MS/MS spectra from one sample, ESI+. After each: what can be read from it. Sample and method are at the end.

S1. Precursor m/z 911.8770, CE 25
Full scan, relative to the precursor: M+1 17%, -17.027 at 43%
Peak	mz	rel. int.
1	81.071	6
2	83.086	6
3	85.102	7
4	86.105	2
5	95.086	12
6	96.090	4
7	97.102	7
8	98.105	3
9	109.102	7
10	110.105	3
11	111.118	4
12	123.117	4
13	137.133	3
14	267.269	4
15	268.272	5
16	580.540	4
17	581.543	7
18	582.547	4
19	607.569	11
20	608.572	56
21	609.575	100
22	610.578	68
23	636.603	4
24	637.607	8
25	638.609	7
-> Tentative composition C56H115N2O6+. This ion alone may not settle the call. Eluted at 1068 s.

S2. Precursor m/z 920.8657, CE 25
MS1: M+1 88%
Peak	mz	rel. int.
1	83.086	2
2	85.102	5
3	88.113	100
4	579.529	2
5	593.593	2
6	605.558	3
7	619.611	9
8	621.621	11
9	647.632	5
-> Tentative composition C58H114NO6+. Likely class: Glycerolipids. A better scan would help confirm this. Estimated probability 0.82. Eluted at 1087 s.
Peaks:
- 621.621 C41H81O3+
- 85.102 C6H13+

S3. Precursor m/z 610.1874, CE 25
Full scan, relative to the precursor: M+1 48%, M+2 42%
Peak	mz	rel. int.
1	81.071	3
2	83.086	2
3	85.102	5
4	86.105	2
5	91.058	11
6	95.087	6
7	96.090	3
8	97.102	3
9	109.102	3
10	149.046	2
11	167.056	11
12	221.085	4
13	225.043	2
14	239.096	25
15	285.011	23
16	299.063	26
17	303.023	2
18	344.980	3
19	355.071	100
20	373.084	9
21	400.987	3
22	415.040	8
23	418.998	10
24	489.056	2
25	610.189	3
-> Reads as siloxane background ion. Estimated probability 0.95. Eluted at 1068 s.

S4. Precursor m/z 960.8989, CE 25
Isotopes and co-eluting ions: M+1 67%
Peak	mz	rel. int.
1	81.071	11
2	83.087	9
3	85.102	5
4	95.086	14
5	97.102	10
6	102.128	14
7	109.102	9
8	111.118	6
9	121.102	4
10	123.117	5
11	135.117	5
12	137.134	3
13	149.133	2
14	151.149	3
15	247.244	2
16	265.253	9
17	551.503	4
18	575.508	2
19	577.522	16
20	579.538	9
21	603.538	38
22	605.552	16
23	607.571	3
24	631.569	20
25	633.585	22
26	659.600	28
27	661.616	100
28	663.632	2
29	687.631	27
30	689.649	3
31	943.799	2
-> Ion formula C61H118NO6+; adduct and structure open. Likely class: Glycerolipids. Estimated probability 1.00. Eluted at 1066 s.
Peaks:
- 659.600 C43H79O4+
- 633.585 C41H77O4+
- 631.569 C41H75O4+
- 603.538 C39H71O4+
- 579.538 C37H71O4+
- 577.522 C37H69O4+
- 123.117 C9H15+
- 111.118 C8H15+
- 109.102 C8H13+
- 97.102 C7H13+
- 95.086 C7H11+
- 85.102 C6H13+
- 83.087 C6H11+
- 81.071 C6H9+

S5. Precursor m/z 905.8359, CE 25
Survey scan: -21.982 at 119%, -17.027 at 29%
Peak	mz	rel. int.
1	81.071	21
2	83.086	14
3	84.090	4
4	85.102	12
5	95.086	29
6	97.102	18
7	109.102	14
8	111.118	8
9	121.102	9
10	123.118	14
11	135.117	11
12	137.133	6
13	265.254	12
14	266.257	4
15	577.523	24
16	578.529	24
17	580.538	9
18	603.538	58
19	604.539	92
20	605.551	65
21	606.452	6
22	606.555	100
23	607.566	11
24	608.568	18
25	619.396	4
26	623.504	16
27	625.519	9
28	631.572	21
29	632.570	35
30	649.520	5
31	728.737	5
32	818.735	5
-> Ion formula C57H110NO6+; adduct and structure open. What was isolated is the M+1 isotope of that ion. Eluted at 1080 s.

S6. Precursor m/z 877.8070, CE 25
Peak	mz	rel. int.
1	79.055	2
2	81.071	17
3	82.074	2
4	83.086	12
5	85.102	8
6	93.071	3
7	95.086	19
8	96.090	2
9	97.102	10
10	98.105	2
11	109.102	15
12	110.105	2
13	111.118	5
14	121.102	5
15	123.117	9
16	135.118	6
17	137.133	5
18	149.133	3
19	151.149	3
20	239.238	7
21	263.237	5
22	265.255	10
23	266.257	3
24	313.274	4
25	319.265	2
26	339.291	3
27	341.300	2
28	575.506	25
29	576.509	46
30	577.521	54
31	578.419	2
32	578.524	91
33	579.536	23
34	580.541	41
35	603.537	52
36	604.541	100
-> Ion formula C55H106NO6+; adduct and structure open. What was isolated is the M+1 isotope of that ion. Eluted at 1081 s.

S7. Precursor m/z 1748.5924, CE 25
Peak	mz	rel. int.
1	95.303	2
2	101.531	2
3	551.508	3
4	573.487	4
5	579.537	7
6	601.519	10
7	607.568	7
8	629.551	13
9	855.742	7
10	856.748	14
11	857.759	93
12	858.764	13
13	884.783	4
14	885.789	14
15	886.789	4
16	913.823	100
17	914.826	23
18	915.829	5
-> Tentative composition C110H212NaO12+. This ion alone may not settle the call. Some main peaks are unassigned, so the spectrum may be mixed. Eluted at 1069 s.

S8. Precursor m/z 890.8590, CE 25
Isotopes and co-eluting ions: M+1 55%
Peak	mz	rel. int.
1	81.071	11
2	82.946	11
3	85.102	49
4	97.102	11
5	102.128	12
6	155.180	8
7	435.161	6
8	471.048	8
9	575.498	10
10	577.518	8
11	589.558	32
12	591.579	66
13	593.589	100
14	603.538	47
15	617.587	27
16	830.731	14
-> Ion formula C57H112NO5+; adduct and structure open. Eluted at 1064 s.

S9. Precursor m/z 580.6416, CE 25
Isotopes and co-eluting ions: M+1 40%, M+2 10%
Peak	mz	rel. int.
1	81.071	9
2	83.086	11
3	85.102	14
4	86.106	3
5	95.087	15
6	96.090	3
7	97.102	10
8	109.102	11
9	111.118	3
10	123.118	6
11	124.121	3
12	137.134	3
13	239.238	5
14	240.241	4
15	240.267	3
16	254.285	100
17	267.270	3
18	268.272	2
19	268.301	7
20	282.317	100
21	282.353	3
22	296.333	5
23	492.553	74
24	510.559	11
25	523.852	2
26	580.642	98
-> Ion formula C39H82NO+; adduct and structure open. Eluted at 1074 s.

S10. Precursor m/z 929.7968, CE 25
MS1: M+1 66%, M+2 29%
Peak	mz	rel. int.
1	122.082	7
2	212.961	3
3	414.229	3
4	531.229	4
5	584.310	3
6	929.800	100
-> Ion formula C57H110KO6+; adduct and structure open. This ion alone may not settle the call. Eluted at 1069 s.

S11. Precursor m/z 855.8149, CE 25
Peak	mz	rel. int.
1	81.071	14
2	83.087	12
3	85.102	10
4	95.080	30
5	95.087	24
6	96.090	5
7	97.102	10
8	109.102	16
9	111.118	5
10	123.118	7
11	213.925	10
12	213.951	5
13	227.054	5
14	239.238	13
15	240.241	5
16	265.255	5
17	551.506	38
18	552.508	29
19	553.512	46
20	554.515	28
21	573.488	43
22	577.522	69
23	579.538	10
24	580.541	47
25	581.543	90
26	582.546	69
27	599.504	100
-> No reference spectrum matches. Formula: undetermined. Fragments with one fitting formula: 123.118 C9H15+, 109.102 C8H13+, 97.102 C7H13+, 95.087 C7H11+, 85.102 C6H13+, 83.087 C6H11+, 81.071 C6H9+. The spectrum may be mixed. Eluted at 1074 s.

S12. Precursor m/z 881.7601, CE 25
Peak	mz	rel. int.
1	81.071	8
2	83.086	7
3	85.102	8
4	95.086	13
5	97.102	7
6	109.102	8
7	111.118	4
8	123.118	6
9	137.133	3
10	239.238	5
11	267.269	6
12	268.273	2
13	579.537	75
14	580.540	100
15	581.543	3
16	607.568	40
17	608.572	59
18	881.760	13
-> Ion formula C55H102NaO6+; adduct and structure open. This ion alone may not settle the call. The spectrum may be mixed. Eluted at 1065 s.

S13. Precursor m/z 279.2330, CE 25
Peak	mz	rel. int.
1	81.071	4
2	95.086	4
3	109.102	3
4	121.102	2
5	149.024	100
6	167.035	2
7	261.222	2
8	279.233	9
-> Ion formula C18H31O2+; adduct and structure open. Some main peaks are unassigned, so the spectrum may be mixed. The spectrum may be mixed. Eluted at 1075 s.

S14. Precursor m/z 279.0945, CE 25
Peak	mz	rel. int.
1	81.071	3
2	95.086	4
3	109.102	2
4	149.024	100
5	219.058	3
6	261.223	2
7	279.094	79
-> Tentative composition C18H16OP+. A better scan would help confirm this. Some main peaks are unassigned, so the spectrum may be mixed. The spectrum may be mixed. Eluted at 1080 s.

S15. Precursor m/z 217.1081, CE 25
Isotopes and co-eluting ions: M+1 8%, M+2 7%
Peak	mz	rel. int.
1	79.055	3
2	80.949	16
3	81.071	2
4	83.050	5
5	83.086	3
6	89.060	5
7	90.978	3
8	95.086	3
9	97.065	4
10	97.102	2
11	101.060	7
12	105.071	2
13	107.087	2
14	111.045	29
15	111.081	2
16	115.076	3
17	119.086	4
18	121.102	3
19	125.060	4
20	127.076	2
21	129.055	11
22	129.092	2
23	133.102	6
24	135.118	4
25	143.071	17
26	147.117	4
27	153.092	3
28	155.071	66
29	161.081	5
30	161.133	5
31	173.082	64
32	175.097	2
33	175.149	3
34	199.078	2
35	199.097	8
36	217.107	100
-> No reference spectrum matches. Formula: undetermined. Fragments with one fitting formula: 129.055 C6H9O3+, 111.045 C6H7O2+, 101.060 C5H9O2+, 97.065 C6H9O+, 89.060 C4H9O2+, 83.086 C6H11+, 83.050 C5H7O+. Eluted at 1074 s.

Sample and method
Organism or sample type: Mus musculus
Mass spectrometer: Thermo Q Exactive Plus Orbitrap
Method: positive mode, reversed phase C18
Time: 16 weeks
Treatment: high-fat diet
Material: liver
Genotype: wild type
Sample: chromatography: Reversed phase; ACQUITY UPLC CSH C18 (100 x 2.1mm,1.7um)
Dataset: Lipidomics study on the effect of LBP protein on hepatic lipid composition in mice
